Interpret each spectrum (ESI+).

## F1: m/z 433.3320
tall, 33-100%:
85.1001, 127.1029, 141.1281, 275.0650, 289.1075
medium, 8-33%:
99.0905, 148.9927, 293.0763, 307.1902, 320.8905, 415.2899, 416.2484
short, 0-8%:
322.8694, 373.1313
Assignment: Best ion formula, uncertain: C27H45O4+. This scan alone may not settle the call. Much of the strong signal is not assigned to this ion. Retention 15.6 min.

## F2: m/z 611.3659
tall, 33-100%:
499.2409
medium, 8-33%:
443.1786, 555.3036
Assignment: Best ion formula, uncertain: C40H52O3P+. (p = 0.66). Retention 15.6 min.
Assigned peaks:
443.1786 C28H28O3P+
499.2409 C32H36O3P+
555.3036 C36H44O3P+ loss of C4H8
Candidates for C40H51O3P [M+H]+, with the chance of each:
0.10 CC(C)(C)c1ccc(OP(Oc2ccc(-c3ccccc3)cc2)Oc2ccc(C(C)(C)C)cc2C(C)(C)C)c(C(C)(C)C)c1 (in silico)
0.90 other

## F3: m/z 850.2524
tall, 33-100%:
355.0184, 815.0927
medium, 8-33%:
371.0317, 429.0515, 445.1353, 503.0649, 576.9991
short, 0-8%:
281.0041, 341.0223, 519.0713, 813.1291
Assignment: Likely siloxane background ion. This scan alone may not settle the call. (p = 0.93). Retention 15.7 min.

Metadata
Organism: Homo sapiens
Mass spectrometer: LTQ Velos ETD
Preparation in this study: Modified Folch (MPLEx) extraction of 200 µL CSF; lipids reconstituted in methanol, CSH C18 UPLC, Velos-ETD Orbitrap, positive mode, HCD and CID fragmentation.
Sample metadata: material: cerebrospinal fluid; clinical group: reference population (no known metabolic disease); method: lipidomics LC-MS/MS positive mode
Data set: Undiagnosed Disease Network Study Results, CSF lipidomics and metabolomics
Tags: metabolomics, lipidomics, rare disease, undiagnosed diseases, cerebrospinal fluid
